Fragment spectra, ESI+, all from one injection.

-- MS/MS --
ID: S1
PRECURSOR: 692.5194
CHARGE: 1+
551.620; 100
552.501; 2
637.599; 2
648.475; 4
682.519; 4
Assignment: Composition C37H75NO8P+; not identified further. Much of the strong signal is not assigned to this ion. RT = 3304 s

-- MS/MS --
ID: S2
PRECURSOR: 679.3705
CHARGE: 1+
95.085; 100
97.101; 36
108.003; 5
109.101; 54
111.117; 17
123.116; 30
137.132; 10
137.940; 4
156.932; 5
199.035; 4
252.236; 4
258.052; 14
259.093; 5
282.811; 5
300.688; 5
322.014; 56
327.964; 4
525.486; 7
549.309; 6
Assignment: Low-mass fragments fit 137.132 C10H17+, 123.116 C9H15+, 111.117 C8H15+, 109.101 C8H13+, 97.101 C7H13+, 95.085 C7H11+. Ranked ion formulas (unconfirmed): C42H51N2O6+ (score 0.08, explains 75%). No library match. RT = 3306 s

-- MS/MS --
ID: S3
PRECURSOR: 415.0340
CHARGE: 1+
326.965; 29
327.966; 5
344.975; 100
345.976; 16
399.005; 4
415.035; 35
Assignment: Reads as inorganic or metal-containing ion. RT = 3315 s

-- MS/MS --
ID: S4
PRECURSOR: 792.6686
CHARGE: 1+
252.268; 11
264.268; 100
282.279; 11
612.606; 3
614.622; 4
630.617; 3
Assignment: Tentatively the lipid HexCer 42:2;O2 (C48H91NO8, [M+H-H2O]+). RT = 3324 s.
Peaks: m/z 252.268 C17H34N+; m/z 264.268 C18H34N+; m/z 282.279 C18H36NO+

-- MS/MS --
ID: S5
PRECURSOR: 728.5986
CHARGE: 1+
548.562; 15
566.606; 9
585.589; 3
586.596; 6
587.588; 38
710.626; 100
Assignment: Composition C42H82NO8+; not identified further. This scan alone may not settle the call. Much of the strong signal is not assigned to this ion. RT = 3330 s

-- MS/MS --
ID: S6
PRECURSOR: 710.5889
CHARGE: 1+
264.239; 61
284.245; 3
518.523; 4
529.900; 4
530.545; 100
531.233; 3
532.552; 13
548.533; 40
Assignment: Best ion formula, uncertain: C42H80NO7+. This scan alone may not settle the call. RT = 3330 s

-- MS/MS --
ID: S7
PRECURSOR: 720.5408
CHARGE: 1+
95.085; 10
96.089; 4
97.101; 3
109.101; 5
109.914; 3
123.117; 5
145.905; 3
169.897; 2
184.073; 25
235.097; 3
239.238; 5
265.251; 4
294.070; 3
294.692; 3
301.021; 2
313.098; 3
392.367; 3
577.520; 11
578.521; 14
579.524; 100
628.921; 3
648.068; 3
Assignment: Losses from the precursor: C2H8NO4P to 579.524. Low-mass fragments fit 109.101 C8H13+, 95.085 C7H11+. No formula scored well. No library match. RT = 3330 s

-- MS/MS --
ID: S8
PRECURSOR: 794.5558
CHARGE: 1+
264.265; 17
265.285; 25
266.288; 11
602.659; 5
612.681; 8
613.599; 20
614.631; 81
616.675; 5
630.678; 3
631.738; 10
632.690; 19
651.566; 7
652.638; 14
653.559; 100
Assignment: Best ion formula, uncertain: C45H79NO8P+. What was isolated is the M+2 isotope of that ion. RT = 3332 s

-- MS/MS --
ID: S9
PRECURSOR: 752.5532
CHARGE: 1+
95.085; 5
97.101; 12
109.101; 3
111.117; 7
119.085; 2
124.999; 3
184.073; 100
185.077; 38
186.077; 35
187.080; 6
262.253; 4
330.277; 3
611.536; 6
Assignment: Best ion formula, uncertain: C43H79NO7P+. RT = 3348 s.
Peaks: m/z 95.085 C7H11+; m/z 97.101 C7H13+; m/z 111.117 C8H15+; m/z 184.073 C5H15NO4P+; m/z 611.536 C41H71O3+

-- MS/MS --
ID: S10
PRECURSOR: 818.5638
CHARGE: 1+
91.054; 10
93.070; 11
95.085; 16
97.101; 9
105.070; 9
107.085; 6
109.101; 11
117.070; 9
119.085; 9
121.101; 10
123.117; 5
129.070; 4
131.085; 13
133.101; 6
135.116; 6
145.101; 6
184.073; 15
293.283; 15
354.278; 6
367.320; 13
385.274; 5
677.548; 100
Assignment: Composition C47H81NO8P+; not identified further. Likely class: Glycerophospholipids. RT = 3357 s.
Peaks: m/z 91.054 C7H7+; m/z 93.070 C7H9+; m/z 95.085 C7H11+; m/z 97.101 C7H13+; m/z 105.070 C8H9+; m/z 107.085 C8H11+; m/z 109.101 C8H13+; m/z 117.070 C9H9+; m/z 119.085 C9H11+; m/z 121.101 C9H13+; m/z 123.117 C9H15+; m/z 129.070 C10H9+; m/z 131.085 C10H11+; m/z 133.101 C10H13+; m/z 135.116 C10H15+; m/z 145.101 C11H13+; m/z 184.073 C5H15NO4P+; m/z 293.283 C20H37O+; m/z 354.278 C24H36NO+; m/z 367.320 C23H43O3+; m/z 385.274 C25H37O3+

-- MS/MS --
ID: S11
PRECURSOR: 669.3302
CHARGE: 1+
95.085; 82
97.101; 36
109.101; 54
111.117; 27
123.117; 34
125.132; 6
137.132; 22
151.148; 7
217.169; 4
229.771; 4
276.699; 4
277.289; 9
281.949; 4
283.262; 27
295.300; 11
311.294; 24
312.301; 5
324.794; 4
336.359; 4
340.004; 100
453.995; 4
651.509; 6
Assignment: Low-mass fragments fit 151.148 C11H19+, 137.132 C10H17+, 125.132 C9H17+, 123.117 C9H15+, 111.117 C8H15+, 109.101 C8H13+, 97.101 C7H13+, 95.085 C7H11+. No formula scored well. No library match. RT = 3363 s

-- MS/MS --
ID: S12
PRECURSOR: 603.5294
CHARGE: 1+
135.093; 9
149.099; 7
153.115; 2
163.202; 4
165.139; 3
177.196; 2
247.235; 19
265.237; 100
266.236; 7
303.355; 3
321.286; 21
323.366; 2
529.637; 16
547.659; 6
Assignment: Composition C39H71O4+; not identified further. This scan alone may not settle the call. Much of the strong signal is not assigned to this ion. RT = 3364 s

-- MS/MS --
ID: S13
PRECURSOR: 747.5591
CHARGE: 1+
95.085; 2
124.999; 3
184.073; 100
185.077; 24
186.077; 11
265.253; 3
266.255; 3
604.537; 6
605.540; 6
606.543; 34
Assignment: Best ion formula, uncertain: C40H80N2O8P+. This scan alone may not settle the call. RT = 3370 s.
Peaks: m/z 184.073 C5H15NO4P+; m/z 606.543 C38H72NO4+

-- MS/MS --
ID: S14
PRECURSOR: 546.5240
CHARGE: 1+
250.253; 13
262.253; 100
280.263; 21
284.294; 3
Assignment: Tentatively the lipid Cer 36:2;O2 (C36H69NO3, [M+H-H2O]+). RT = 3373 s.
Peaks: m/z 250.253 C17H32N+; m/z 262.253 C18H32N+; m/z 280.263 C18H34NO+

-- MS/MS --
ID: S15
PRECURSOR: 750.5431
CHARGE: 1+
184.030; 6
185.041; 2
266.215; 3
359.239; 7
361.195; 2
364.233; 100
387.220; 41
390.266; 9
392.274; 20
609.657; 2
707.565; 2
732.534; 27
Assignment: Best ion formula, uncertain: C43H77NO7P+. This scan alone may not settle the call. RT = 3373 s

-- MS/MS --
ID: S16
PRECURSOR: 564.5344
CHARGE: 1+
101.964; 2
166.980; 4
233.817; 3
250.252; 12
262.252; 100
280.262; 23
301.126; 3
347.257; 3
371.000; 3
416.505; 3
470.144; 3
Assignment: Tentatively the lipid Cer 36:2;O2 (C36H69NO3, [M+H]+). RT = 3374 s.
Peaks: m/z 250.252 C17H32N+; m/z 262.252 C18H32N+; m/z 280.262 C18H34NO+

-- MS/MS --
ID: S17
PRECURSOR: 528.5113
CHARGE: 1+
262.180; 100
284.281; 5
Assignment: Best ion formula, uncertain: C36H66NO+. Another ion of the same compound would help confirm this. Much of the strong signal is not assigned to this ion. RT = 3376 s

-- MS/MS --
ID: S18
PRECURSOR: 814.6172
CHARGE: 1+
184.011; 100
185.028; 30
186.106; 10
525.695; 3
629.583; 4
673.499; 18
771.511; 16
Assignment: Best ion formula, uncertain: C46H87NO8P+. What was isolated is the M+2 isotope of that ion. RT = 3382 s

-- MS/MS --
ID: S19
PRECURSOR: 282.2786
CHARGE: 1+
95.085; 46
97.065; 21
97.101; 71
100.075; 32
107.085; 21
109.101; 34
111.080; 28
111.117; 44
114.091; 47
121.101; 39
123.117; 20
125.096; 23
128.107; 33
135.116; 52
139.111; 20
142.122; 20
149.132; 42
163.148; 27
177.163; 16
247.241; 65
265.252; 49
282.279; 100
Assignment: Tentatively the lipid FA 18:1 amide (C18H35NO, [M+H]+). RT = 3385 s.
Peaks: m/z 95.085 C7H11+; m/z 97.065 C6H9O+; m/z 97.101 C7H13+; m/z 100.075 C5H10NO+; m/z 107.085 C8H11+; m/z 109.101 C8H13+; m/z 111.080 C7H11O+; m/z 111.117 C8H15+; m/z 114.091 C6H12NO+; m/z 121.101 C9H13+; m/z 123.117 C9H15+; m/z 125.096 C8H13O+; m/z 128.107 C7H14NO+; m/z 135.116 C10H15+; m/z 139.111 C9H15O+; m/z 142.122 C8H16NO+; m/z 149.132 C11H17+; m/z 247.241 C18H31+ loss of H2O + NH3; m/z 265.252 C18H33O+ loss of NH3; m/z 282.279 C18H36NO+ (precursor)

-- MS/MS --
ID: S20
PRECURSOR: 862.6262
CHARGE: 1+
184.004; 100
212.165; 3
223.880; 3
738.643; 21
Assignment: Best ion formula, uncertain: C50H89NO8P+. This scan alone may not settle the call. RT = 3389 s

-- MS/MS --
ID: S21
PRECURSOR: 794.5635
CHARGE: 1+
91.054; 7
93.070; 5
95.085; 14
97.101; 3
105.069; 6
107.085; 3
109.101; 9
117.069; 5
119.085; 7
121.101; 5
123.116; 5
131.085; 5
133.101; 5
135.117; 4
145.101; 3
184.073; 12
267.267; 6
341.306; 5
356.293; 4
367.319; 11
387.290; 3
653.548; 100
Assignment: Composition C45H81NO8P+; not identified further. RT = 3395 s

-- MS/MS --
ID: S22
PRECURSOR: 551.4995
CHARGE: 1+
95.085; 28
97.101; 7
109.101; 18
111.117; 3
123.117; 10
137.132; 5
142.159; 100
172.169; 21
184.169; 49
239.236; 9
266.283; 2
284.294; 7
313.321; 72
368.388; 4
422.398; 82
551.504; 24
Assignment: Best ion formula, uncertain: C35H67O4+. This scan alone may not settle the call. Much of the strong signal is not assigned to this ion. RT = 3397 s

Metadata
Organism or sample type: Mus musculus
MS platform: LTQ Orbitrap Velos
Material: brain cortex
Time: 2 days
Treatment: mock (PBS)
Method: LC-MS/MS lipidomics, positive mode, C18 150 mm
Strain: C57BL/6J
Extract: MPLEx chloroform/methanol, lipid phase
Dataset: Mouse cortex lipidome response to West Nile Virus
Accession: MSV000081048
